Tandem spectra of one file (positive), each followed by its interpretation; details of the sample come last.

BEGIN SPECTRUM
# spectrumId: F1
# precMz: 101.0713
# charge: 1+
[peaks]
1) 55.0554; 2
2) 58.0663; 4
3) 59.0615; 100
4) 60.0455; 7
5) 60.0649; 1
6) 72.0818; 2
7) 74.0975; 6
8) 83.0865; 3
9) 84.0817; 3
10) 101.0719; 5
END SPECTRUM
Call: Low-mass fragments fit 60.0455 C2H6NO+, 59.0615 C2H7N2+. Formula: undetermined. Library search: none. tR 350 s.

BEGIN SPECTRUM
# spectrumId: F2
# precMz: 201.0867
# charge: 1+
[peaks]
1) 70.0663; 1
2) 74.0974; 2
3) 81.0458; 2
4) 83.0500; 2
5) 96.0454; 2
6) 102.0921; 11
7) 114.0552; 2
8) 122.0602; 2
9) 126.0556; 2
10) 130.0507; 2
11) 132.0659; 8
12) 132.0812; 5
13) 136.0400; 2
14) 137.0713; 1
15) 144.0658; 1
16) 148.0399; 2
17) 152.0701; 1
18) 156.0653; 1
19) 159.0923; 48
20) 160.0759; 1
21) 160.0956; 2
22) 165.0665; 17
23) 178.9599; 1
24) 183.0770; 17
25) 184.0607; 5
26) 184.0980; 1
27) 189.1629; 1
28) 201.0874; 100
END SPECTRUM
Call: Low-mass fragments fit 132.0812 C9H10N+, 132.0659 C5H10NO3+, 130.0507 C5H8NO3+, 102.0921 C5H12NO+. Formula: undetermined. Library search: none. tR 349 s.

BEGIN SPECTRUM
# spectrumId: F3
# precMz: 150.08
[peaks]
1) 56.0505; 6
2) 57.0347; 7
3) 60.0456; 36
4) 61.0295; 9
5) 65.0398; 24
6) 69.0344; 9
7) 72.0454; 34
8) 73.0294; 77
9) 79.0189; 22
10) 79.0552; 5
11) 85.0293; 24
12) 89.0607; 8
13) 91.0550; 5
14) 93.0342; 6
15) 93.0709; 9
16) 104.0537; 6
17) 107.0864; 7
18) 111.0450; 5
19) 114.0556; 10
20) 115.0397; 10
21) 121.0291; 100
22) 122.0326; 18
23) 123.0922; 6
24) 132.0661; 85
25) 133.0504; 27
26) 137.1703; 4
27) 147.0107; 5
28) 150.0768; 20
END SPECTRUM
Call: Low-mass fragments fit 93.0709 C7H9+, 93.0342 C6H5O+, 79.0189 C5H3O+, 56.0505 C3H6N+. Formula: undetermined. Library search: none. tR 354 s.

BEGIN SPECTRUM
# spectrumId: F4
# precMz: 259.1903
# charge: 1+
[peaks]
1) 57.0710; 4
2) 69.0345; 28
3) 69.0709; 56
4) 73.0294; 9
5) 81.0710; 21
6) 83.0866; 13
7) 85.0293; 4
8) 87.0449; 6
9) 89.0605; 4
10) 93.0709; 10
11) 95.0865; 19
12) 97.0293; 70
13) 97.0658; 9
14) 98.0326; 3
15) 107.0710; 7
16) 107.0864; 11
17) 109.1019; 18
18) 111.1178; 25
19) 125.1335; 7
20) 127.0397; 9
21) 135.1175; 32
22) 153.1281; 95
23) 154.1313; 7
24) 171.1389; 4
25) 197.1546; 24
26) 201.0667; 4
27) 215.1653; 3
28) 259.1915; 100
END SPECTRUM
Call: Low-mass fragments fit 153.1281 C10H17O+, 125.1335 C9H17+, 111.1178 C8H15+, 109.1019 C8H13+, 107.0710 C4H11O3+, 97.0658 C6H9O+, 95.0865 C7H11+, 87.0449 C4H7O2+, 83.0866 C6H11+, 81.0710 C6H9+, 73.0294 C3H5O2+, 69.0709 C5H9+, 69.0345 C4H5O+. Formula: undetermined. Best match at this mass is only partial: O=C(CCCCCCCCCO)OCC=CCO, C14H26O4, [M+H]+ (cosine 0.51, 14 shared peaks). tR 350 s.

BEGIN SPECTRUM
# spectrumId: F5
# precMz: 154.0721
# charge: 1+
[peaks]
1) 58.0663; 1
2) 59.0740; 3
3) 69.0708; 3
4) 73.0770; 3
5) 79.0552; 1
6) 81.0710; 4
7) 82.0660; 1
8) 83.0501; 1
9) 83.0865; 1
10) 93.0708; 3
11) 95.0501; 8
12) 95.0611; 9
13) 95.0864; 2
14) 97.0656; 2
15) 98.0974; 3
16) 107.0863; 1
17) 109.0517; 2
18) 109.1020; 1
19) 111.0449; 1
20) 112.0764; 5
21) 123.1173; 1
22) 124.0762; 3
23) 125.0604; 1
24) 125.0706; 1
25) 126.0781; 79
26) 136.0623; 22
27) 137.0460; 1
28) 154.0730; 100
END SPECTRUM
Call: Formula: undetermined. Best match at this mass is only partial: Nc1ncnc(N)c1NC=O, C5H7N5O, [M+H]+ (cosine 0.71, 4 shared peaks). tR 348 s.

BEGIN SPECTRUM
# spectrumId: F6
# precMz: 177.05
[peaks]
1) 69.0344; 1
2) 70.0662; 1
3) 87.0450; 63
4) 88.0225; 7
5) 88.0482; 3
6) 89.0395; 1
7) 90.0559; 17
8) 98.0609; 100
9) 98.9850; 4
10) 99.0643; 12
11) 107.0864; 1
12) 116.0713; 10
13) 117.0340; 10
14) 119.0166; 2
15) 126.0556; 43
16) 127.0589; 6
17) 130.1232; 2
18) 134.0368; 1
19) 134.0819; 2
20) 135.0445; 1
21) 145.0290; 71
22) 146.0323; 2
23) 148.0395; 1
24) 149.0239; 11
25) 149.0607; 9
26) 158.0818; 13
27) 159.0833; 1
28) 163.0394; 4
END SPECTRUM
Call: Low-mass fragments fit 126.0556 C6H8NO2+, 98.0609 C5H8NO+, 90.0559 C3H8NO2+. Formula: undetermined. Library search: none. tR 353 s.

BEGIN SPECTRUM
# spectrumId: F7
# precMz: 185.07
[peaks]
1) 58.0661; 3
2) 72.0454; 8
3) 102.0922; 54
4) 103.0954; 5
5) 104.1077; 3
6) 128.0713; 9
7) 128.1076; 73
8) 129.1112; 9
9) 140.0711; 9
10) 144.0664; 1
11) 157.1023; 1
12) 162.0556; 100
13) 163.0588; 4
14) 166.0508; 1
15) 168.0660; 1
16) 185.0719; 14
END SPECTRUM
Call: Low-mass fragments fit 128.0713 C6H10NO2+, 102.0922 C5H12NO+. Formula: undetermined. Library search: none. tR 351 s.

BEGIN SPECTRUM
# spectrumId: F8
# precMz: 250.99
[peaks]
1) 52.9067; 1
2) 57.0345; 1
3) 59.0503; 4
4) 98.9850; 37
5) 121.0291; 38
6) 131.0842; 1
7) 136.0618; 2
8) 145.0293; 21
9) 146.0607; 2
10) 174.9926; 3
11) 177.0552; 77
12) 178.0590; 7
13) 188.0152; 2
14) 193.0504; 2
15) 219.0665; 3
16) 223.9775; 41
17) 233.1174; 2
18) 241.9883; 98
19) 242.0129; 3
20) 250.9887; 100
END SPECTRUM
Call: Reads as inorganic or metal-containing ion. (p = 0.80). tR 350 s.

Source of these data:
Source: Caulobacter_sp
Mass spectrometer: Q Exactive
Preparation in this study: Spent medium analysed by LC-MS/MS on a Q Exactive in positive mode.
Material: spent medium
Treatment: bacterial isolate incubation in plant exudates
Method: Q Exactive, positive mode, LC-MS/MS
Strain: URHA0033
Project: Avena isolates exudates uptake
